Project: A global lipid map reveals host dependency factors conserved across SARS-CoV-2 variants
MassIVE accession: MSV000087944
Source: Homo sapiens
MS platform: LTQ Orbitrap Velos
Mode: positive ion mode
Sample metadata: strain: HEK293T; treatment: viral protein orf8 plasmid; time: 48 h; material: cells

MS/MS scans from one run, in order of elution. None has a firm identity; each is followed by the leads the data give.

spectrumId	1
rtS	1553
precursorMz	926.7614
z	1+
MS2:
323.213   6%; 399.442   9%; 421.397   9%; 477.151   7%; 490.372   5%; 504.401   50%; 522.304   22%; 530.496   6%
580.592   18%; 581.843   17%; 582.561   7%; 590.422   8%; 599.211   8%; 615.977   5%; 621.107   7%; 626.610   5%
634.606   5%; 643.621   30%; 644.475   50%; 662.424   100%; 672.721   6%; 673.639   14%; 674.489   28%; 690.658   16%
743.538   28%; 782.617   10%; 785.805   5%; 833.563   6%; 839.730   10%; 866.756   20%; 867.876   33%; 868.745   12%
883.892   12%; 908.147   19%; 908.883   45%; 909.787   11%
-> Ion formula probably C54H105NO8P+. Another ion of the same compound would help confirm this.

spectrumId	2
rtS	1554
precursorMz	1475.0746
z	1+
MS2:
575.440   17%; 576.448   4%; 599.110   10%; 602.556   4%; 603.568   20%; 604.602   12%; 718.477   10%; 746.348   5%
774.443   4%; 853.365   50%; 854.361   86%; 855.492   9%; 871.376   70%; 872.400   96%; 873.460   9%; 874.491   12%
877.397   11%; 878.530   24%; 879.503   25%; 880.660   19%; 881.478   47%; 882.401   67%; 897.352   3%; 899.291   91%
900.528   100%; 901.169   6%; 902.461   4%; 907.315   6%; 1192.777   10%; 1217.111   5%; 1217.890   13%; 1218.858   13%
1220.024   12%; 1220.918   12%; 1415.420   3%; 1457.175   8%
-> Ion formula probably C81H154NO17P2+. Much of the strong signal is not assigned to this ion.

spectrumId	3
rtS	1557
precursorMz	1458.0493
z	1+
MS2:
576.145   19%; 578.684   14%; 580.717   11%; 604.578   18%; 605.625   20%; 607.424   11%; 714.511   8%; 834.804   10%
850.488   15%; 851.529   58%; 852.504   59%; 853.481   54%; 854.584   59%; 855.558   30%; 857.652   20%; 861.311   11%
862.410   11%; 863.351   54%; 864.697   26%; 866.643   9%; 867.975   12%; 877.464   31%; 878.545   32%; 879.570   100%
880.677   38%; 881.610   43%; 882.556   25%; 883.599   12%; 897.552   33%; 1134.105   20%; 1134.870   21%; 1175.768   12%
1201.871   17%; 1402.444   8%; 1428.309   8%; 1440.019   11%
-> Ion formula probably C81H151O17P2+. Another ion of the same compound would help confirm this. Much of the strong signal is not assigned to this ion.

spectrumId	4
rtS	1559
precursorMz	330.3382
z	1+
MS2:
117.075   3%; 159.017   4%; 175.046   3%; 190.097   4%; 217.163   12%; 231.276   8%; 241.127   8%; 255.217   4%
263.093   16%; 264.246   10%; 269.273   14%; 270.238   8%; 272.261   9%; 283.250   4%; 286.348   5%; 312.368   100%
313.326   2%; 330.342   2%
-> Ion formula probably C20H44NO2+. Much of the strong signal is not assigned to this ion.

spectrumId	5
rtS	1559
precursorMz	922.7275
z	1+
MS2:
739.697   21% <C48H92NaO3+>; 863.690   100% <C50H97NaO7P+ (C2H5NO lost)>; 864.367   32%
-> Ion formula probably C52H102NNaO8P+. Confidence 0.52.

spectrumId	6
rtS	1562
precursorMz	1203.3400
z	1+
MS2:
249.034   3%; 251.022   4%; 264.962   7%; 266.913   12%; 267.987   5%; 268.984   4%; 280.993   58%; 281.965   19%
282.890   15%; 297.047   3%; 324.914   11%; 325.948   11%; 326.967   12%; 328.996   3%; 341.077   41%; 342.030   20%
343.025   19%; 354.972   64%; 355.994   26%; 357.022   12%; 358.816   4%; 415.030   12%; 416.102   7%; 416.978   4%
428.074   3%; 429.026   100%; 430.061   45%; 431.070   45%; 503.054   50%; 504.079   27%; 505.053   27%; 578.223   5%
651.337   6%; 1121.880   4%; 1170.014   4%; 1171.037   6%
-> Reads as siloxane background ion. This scan alone may not settle the call. Confidence 0.93.

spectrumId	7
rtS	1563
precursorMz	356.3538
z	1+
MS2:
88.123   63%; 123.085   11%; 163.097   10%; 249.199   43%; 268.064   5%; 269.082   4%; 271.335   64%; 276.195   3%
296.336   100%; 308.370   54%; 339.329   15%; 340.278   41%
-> Ion formula probably C22H46NO2+. Much of the strong signal is not assigned to this ion.

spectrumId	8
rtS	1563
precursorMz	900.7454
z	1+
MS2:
184.029   100% <C8H9O3P+•>; 504.434   4%; 616.551   3%; 618.586   4%; 636.566   9%; 881.854   2%; 900.748   17% <C52H103NO8P+ (precursor)>
-> Ion formula probably C52H103NO8P+. This scan alone may not settle the call. Confidence 0.70.
